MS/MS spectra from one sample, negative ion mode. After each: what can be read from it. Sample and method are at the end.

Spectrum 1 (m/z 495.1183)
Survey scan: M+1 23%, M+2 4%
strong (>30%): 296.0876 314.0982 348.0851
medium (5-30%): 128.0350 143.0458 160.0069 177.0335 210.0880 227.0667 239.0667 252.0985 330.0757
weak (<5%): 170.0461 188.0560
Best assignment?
Low-mass fragments fit 143.0458 C5H7N2O3-, 128.0350 C5H6NO3-. Formula candidates: C20H23N4O9S- (97% of fragment height). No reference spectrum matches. Observed at 3.5 min. Energy setting: 30.

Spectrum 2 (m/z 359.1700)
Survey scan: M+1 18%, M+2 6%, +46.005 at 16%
strong (>30%): 59.0137 [C2H3O2-] 89.0242 [C3H5O3-] 277.1075 [C15H17O5-]
medium (5-30%): 71.0138 [C3H3O2-] 80.9651 113.0244 [C5H5O3-] 131.0347 [C5H7O4-] 149.0455 [C5H9O5-] 209.1178 [C12H17O3-] 315.0898 359.1667 [C17H27O8- (precursor)]
weak (<5%): 114.0558 210.0762 211.0801
Annotation?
Likely formula C17H28O8 ([M-H]-, ion C17H27O8-). Observed at 3.4 min. Energy setting: 30.

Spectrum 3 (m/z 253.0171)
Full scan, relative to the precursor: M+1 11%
strong (>30%): 80.9650 [HO3S-]
weak (<5%): 79.9574 96.9601 153.0915 165.0915 253.0188 [C11H9O5S- (precursor)]
Best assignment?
Tentatively menadione sulfonic acid, CC1(S(=O)(=O)O)CC(=O)c2ccccc2C1=O (C11H10O5S, [M-H]-). Class: Naphthalenes. Observed at 3.5 min. Energy setting: 30.
Structure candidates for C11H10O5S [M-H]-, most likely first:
- menadione sulfonic acid, CC1(S(=O)(=O)O)CC(=O)c2ccccc2C1=O, p=0.69
- something else, p=0.31

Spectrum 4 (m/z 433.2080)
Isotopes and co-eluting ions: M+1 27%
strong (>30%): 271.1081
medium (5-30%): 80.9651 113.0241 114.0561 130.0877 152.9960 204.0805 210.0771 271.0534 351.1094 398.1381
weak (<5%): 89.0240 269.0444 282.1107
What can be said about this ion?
Tentative composition C20H33O10-. A better scan would help confirm this. Some main peaks are unassigned, so the spectrum may be mixed. Observed at 3.5 min. Energy setting: 30.

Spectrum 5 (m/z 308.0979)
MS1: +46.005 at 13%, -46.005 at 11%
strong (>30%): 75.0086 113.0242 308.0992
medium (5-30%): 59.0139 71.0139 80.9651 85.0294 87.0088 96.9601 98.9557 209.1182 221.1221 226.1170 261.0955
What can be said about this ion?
Low-mass fragments fit 113.0242 C5H5O3-, 87.0088 C3H3O3-, 85.0294 C4H5O2-, 75.0086 C2H3O3-, 71.0139 C3H3O2-, 59.0139 C2H3O2-. Commonly read as 113.0242 (hexuronic acid or hexose fragment), though other structures fit. Formula: undetermined. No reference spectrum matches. Observed at 3.4 min. Energy setting: 30.

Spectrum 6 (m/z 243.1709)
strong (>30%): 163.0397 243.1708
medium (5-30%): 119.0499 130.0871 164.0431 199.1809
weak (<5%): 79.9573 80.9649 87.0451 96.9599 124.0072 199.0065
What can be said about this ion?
Likely formula C12H24N2O3 ([M-H]-, ion C12H23N2O3-). The spectrum may be mixed. Observed at 3.4 min. Energy setting: 30.

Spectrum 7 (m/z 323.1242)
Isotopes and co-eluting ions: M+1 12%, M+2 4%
strong (>30%): 59.0137 [C2H3O2-] 189.0666 [C10H9N2O2- (*n1c(=O)c(=O)[nH]c2cc(C)c(C)cc21)] 203.0823 [C11H11N2O2- (*Cn1c(=O)c(=O)[nH]c2cc(C)c(C)cc21)]
medium (5-30%): 89.0242 [C3H5O3-] 101.0244 [C4H5O3-] 323.1206 [C15H19N2O6- (precursor)]
weak (<5%): 71.0139 79.9574 80.9651 119.0349 175.0878 [C10H11N2O-] 189.0442 189.0888 295.1283
Annotation?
[M-H]- of C15H20N2O6, probably Quinoxalinedione + 2Methyl +, Cc1cc2[nH]c(=O)c(=O)n(CC(O)C(O)C(O)CO)c2cc1C. Class: Diazanaphthalenes. Observed at 3.5 min. Energy setting: 30.
Structure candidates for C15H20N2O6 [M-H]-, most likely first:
- Quinoxalinedione + 2Methyl +, Cc1cc2[nH]c(=O)c(=O)n(CC(O)C(O)C(O)CO)c2cc1C, p=0.82
- something else, p=0.18

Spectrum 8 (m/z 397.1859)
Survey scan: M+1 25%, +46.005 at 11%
strong (>30%): 397.1847 [C20H29O8- (precursor)]
medium (5-30%): 335.1857 [C19H27O5-] 343.1290 379.1748 [C20H27O7-]
weak (<5%): 79.9573 80.9650 88.9614 113.0238 [C5H5O3-] 114.0565 273.1826 311.1001 353.1953 [C19H29O6-] 361.1392 379.1123
Best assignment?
Tentative composition C20H29O8-. Another ion of the same compound would help confirm this. Observed at 3.5 min. Energy setting: 30.

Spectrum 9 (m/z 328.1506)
strong (>30%): 155.0458 [C6H7N2O3-] 210.0768 [C10H12NO4-] 284.1236 [C12H18N3O5-]
medium (5-30%): 73.0407 [C2H5N2O-] 79.9571 80.9649 109.0173 114.0556 [C5H8NO2-] 130.0877 [C6H12NO2-] 137.0354 [C6H5N2O2-] 166.0869 [C9H12NO2-] 240.1347 [C11H18N3O3-]
weak (<5%): 153.0307 [C6H5N2O3-] 223.1084 [C11H15N2O3-]
Annotation?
Tentative composition C14H22N3O6-. Another ion of the same compound would help confirm this. Observed at 3.4 min. Energy setting: 30.

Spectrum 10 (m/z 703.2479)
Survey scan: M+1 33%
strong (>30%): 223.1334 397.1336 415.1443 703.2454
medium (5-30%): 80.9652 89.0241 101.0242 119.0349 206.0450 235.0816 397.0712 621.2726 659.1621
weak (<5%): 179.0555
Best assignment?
Low-mass fragments fit 119.0349 C4H7O4-, 101.0242 C4H5O3-, 89.0241 C3H5O3-. Formula: undetermined. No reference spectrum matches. Observed at 3.4 min. Energy setting: 30.

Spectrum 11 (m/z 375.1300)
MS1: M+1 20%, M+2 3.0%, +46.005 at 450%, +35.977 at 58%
strong (>30%): 255.0879 [C13H11N4O2- (*Cn1c2nc(=O)[nH]c(=O)c-2nc2cc(C)c(C)cc21)]
medium (5-30%): 212.0825 [C12H10N3O-] 241.0724 [C12H9N4O2- (*n1c2nc(=O)[nH]c(=O)c-2nc2cc(C)c(C)cc21)]
weak (<5%): 256.0918 261.1233 288.1275
What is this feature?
[M-H]- of C17H20N4O6, probably Riboflavin, Cc1cc2nc3c(=O)[nH]c(=O)nc-3n(CC(O)C(O)C(O)CO)c2cc1C. Class: Pteridines and derivatives. Observed at 3.4 min. Energy setting: 30.
Structure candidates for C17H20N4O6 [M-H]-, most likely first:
- Riboflavin, Cc1cc2nc3c(=O)[nH]c(=O)nc-3n(CC(O)C(O)C(O)CO)c2cc1C, p=0.79
- Cc1cc(CC(O)C(O)C(O)CO)c2nc3[nH]c(=O)[nH]c(=O)c3nc2c1C, p=0.07
- Cc1cc2nc(-c3nnco3)c(=O)n(CC(O)C(O)C(O)CO)c2cc1C, p=0.04
- something else, p=0.10

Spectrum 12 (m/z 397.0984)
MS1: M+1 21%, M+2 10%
strong (>30%): 397.0982 [C14H21O13- (precursor)]
medium (5-30%): 59.0137 [C2H3O2-] 71.0137 [C3H3O2-] 75.0086 [C2H3O3-] 80.9648 85.0292 [C4H5O2-] 87.0085 [C3H3O3-] 113.0241 [C5H5O3-]
weak (<5%): 89.0247 [C3H5O3-] 157.0138 [C6H5O5-] 175.0240 [C6H7O6-] 321.0861 337.0781 379.0908
Annotation?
Tentative composition C14H21O13-. Observed at 3.4 min. Energy setting: 30.

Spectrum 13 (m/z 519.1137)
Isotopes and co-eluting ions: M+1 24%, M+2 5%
strong (>30%): 71.0137 [C3H3O2-] 89.0242 [C3H5O3-] 101.0242 [C4H5O3-] 113.0242 [C5H5O3-] 161.0451 [C6H9O5-] 207.1386 285.0763 [C16H13O5-] 313.0708 [C17H13O6-] 343.0809 [C18H15O7-]
medium (5-30%): 59.0138 [C2H3O2-] 99.0087 [C4H3O3-] 189.1283 [C13H17O-] 191.0555 [C7H11O6-] 225.1491
Best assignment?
Tentative composition C24H23O13-. Observed at 3.4 min. Energy setting: 30.

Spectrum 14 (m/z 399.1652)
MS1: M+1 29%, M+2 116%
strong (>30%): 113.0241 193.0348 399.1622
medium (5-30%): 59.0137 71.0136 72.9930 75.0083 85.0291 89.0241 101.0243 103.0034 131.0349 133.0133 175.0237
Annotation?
Formula candidates: C19H27O9- (84% of fragment height). The first would be C19H28O9 as [M-H]-. Assuming C19H27O9-: assigned ions: 193.0348 C6H9O7-, 175.0237 C6H7O6-, 133.0133 C4H5O5-, 131.0349 C5H7O4-, 113.0241 C5H5O3-, 103.0034 C3H3O4-, 101.0243 C4H5O3-, 89.0241 C3H5O3-, 85.0291 C4H5O2-, 75.0083 C2H3O3-, 72.9930 C2HO3-, 71.0136 C3H3O2-, 59.0137 C2H3O2-. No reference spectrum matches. Observed at 3.5 min. Energy setting: 30.

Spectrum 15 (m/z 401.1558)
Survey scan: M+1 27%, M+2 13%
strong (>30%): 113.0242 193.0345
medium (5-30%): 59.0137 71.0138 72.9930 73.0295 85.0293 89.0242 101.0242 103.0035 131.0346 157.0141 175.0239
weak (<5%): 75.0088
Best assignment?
Low-mass fragments fit 157.0141 C6H5O5-, 131.0346 C5H7O4-, 113.0242 C5H5O3-, 103.0035 C3H3O4-, 101.0242 C4H5O3-, 89.0242 C3H5O3-, 85.0293 C4H5O2-, 73.0295 C3H5O2-, 72.9930 C2HO3-, 71.0138 C3H3O2-, 59.0137 C2H3O2-. Commonly read as 113.0242 (hexuronic acid or hexose fragment), 89.0242 (lactate), though other structures fit. Formula: undetermined. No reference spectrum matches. Observed at 3.5 min. Energy setting: 30.

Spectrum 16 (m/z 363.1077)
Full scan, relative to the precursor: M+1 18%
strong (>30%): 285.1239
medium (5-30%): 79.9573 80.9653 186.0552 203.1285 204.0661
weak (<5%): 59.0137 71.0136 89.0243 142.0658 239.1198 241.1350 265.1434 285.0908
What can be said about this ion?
Ion formula C18H19O8-; adduct and structure open. A better scan would help confirm this. Some main peaks are unassigned, so the spectrum may be mixed. Observed at 3.6 min. Energy setting: 30.

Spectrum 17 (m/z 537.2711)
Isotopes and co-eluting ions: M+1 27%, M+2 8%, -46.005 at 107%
strong (>30%): 491.2653 [C28H35N4O4-]
weak (<5%): 80.9653 89.0245 128.0355 238.0575 286.1124 491.3383 492.2703
Annotation?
Tentative composition C29H37N4O6-. A better scan would help confirm this. Observed at 3.5 min. Energy setting: 30.

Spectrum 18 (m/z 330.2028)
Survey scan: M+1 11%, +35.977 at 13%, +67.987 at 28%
strong (>30%): 130.0870 [C6H12NO2-] 256.2024 [C13H26N3O2-] 300.1920 [C14H26N3O4-] 330.2026 [C15H28N3O5- (precursor)]
medium (5-30%): 160.0067 199.1082 [C9H15N2O3-] 199.1808 [C11H23N2O-] 312.1912 [C15H26N3O4-]
weak (<5%): 80.9650 140.0714 169.0979 210.0887 243.1713 [C12H23N2O3-] 286.1794
Which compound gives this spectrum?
[M-H]- of C15H29N3O5; a weak lead is Ser-Leu-Ile, CCC(C)C(NC(=O)C(CC(C)C)NC(=O)C(N)CO)C(=O)O or something close to it. Class: Carboxylic acids and derivatives. Observed at 3.5 min. Energy setting: 30.
Structure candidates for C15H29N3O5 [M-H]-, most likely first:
- Ser-Leu-Leu, CC(C)CC(NC(=O)C(CC(C)C)NC(=O)C(N)CO)C(=O)O, p=0.06
- Ser-Ile-Leu, CCC(C)C(NC(=O)C(N)CO)C(=O)NC(CC(C)C)C(=O)O, p=0.05
- Ser-Ile-Ile, CCC(C)C(NC(=O)C(NC(=O)C(N)CO)C(C)CC)C(=O)O, p=0.04
- Ser-Leu-Ile, CCC(C)C(NC(=O)C(CC(C)C)NC(=O)C(N)CO)C(=O)O, p=0.04
- something else, p=0.81

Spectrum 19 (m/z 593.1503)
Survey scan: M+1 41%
strong (>30%): 253.0501 [C15H9O4-] 593.1469 [C27H29O15- (precursor)]
medium (5-30%): 383.0759 [C20H15O8-] 413.0859 [C21H17O9-] 473.1083 [C23H21O11-] 503.1197 [C24H23O12-]
weak (<5%): 65.9068 89.0242 113.0244 254.0538 455.0959 533.1255 575.1353
What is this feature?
[M-H]- of C27H30O15; a weak lead is O=c1c(-c2ccc(O)cc2)coc2c(C3OC(CO)C(O)C(O)C3O)c(O)c(C3OC(CO)C(O)C(O)C3O)c(O)c12 or something close to it. Observed at 3.5 min. Energy setting: 30.
Structure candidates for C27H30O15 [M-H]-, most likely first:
- O=c1c(-c2ccc(O)cc2)coc2c(C3OC(CO)C(O)C(O)C3O)c(O)c(C3OC(CO)C(O)C(O)C3O)c(O)c12, p=0.13
- Vicenin 2, O=c1cc(-c2ccc(O)cc2)oc2c(C3OC(CO)C(O)C(O)C3O)c(O)c(C3OC(CO)C(O)C(O)C3O)c(O)c12, p=0.08
- something else, p=0.79

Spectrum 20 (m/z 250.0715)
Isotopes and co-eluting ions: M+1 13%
strong (>30%): 134.0371 [C8H6O2-•] 163.0634 [C9H9NO2-•] 177.0554 [C10H9O3-] 191.0584 [C10H9NO3-•] 206.0818 [C11H12NO3-]
medium (5-30%): 100.0038 [C3H2NO3-] 148.0529 [C9H8O2-•] 149.0605 [C9H9O2-] 162.0318 178.0867 [C10H12NO2-] 250.0717 [C12H12NO5- (precursor)]
weak (<5%): 80.9651 117.0346 [C8H5O-] 190.0499 [C10H8NO3-]
Which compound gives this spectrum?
Tentatively N-feruloylglycine, COc1cc(C=CC(=O)NCC(=O)O)ccc1O (C12H13NO5, [M-H]-). Class: Carboxylic acids and derivatives. Observed at 3.5 min. Energy setting: 30.
Structure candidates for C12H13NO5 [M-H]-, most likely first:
- N-feruloylglycine, COc1cc(C=CC(=O)NCC(=O)O)ccc1O, p=0.53
- something else, p=0.47

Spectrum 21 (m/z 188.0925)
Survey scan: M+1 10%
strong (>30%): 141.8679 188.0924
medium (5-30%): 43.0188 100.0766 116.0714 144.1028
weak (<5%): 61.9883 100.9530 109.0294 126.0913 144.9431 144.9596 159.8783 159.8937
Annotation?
Ion formula C8H14NO4-; adduct and structure open. Observed at 3.4 min. Energy setting: 30.

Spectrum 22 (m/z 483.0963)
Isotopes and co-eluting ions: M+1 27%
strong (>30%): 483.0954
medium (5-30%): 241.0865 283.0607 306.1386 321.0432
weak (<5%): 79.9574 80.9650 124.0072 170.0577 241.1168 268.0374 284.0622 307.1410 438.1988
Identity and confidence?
Precursor loses C6H10O5 to 321.0432. Formula: undetermined. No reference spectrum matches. Observed at 3.6 min. Energy setting: 30.

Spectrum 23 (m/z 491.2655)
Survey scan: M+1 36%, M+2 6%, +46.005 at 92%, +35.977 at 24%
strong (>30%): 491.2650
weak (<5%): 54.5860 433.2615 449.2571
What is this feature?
Tentative composition C28H35N4O4-. Another ion of the same compound would help confirm this. Observed at 3.5 min. Energy setting: 30.

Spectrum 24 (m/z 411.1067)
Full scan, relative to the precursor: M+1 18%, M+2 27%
strong (>30%): 255.0881 [C13H11N4O2- (*Cn1c2nc(=O)[nH]c(=O)c-2nc2cc(C)c(C)cc21)]
medium (5-30%): 331.1168 375.1297 [C17H19N4O6-]
weak (<5%): 59.0141 79.9572 80.9651 112.9376 114.0560 185.0934 241.0728 256.0918 257.1063 313.1164 331.0660
Annotation?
[M+Cl]- of C17H20N4O6, probably Riboflavin, Cc1cc2nc3c(=O)[nH]c(=O)nc-3n(CC(O)C(O)C(O)CO)c2cc1C. Class: Pteridines and derivatives. Observed at 3.4 min. Energy setting: 30.
Structure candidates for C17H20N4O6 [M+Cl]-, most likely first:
- Riboflavin, Cc1cc2nc3c(=O)[nH]c(=O)nc-3n(CC(O)C(O)C(O)CO)c2cc1C, p=0.72
- Cc1cc2nc(-c3nnco3)c(=O)n(CC(O)C(O)C(O)CO)c2cc1C, p=0.07
- Cc1cc(CC(O)C(O)C(O)CO)c2nc3[nH]c(=O)[nH]c(=O)c3nc2c1C, p=0.05
- Cc1cc2nc3[nH]c(=O)n(CC(O)C(O)C(O)CO)c(=O)c3nc2cc1C, p=0.05
- Cc1cccc2c1nc1c(=O)n(C)c(=O)nc-1n2CC(O)C(O)C(O)CO, p=0.04
- something else, p=0.07

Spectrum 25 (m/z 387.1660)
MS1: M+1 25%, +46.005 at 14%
strong (>30%): 114.0558 [C5H8NO2-] 143.0459 [C5H7N2O3-] 258.1087 [C10H16N3O5-]
medium (5-30%): 113.0356 [C4H5N2O2-] 116.0502 [C8H6N-] 184.1086 [C8H14N3O2-] 214.1194 [C9H16N3O3-] 272.1042 [C14H14N3O3-]
weak (<5%): 80.9651 89.0245 104.0355 113.0254 125.0355 207.1023
What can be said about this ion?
[M-H]- of C19H24N4O5; a weak lead is NC(CO)C(=O)NC(Cc1c[nH]c2ccccc12)C(=O)N1CCCC1C(=O)O or something close to it. Class: Carboxylic acids and derivatives. Observed at 3.5 min. Energy setting: 30.
Structure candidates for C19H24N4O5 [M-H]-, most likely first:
- NC(CO)C(=O)NC(Cc1c[nH]c2ccccc12)C(=O)N1CCCC1C(=O)O, p=0.67
- something else, p=0.33

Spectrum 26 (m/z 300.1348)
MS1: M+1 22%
strong (>30%): 114.0558 [C5H8NO2-] 171.0772 [C7H11N2O3-] 300.1342 [C16H18N3O3- (precursor)]
medium (5-30%): 80.9650 127.0512 [C5H7N2O2-] 130.0659 [C9H8N-] 185.0714 [C11H9N2O-] 219.0690 [C15H9NO-•] 238.1338 [C15H16N3-] 256.1435
weak (<5%): 79.9571 113.0354 [C4H5N2O2-] 116.0504 [C8H6N-] 127.0876 [C6H11N2O-]
What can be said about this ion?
[M-H]- of C16H19N3O3; probably trp-pro, NC(Cc1c[nH]c2ccccc12)C(=O)N1CCCC1C(=O)O or a near isomer. Class: Carboxylic acids and derivatives. Observed at 3.5 min. Energy setting: 30.
Structure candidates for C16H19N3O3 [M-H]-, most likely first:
- trp-pro, NC(Cc1c[nH]c2ccccc12)C(=O)N1CCCC1C(=O)O, p=0.85
- something else, p=0.15

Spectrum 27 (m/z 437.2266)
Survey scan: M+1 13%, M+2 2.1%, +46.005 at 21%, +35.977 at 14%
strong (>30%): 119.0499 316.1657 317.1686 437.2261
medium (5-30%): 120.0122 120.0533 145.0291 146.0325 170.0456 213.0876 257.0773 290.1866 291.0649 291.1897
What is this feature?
Ion formula C25H30N3O4-; adduct and structure open. What was isolated is the M+1 isotope of that ion. Observed at 3.6 min. Energy setting: 30.

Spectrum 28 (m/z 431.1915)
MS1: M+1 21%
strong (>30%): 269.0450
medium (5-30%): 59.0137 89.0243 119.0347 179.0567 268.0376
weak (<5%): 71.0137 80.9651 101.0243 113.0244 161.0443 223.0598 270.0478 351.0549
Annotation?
Ion formula C20H31O10-; adduct and structure open. Some main peaks are unassigned, so the spectrum may be mixed. Observed at 3.5 min. Energy setting: 30.

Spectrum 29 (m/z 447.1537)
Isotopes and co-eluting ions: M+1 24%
strong (>30%): 143.0460 [C5H7N2O3-] 296.0881 [C12H14N3O6-] 314.0985 [C12H16N3O7-] 348.0857 [C12H18N3O7S-]
medium (5-30%): 128.0352 [C5H6NO3-] 132.0484 [C5H10NOS-] 160.0070 [C5H6NO3S-] 170.0460 [C7H8NO4-] 210.0890 [C11H14O4-•] 227.0670 [C9H11N2O5-] 239.0668 [C10H11N2O5-] 252.0984 [C11H14N3O4-] 279.0975 [C13H15N2O5-] 330.0755 [C12H16N3O6S-]
Best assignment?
Tentative composition C17H27N4O8S-. Observed at 3.5 min. Energy setting: 30.

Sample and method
Organism: Mus musculus
Acquired on: Thermo Orbitrap Exploris 120
Extract: 80% methanol-water
Time: 8 weeks
Strain: C57BL/6J
Dose: 24 mg/kg
Material: ileal contents
Treatment: sodium fluoride (gavage)
Data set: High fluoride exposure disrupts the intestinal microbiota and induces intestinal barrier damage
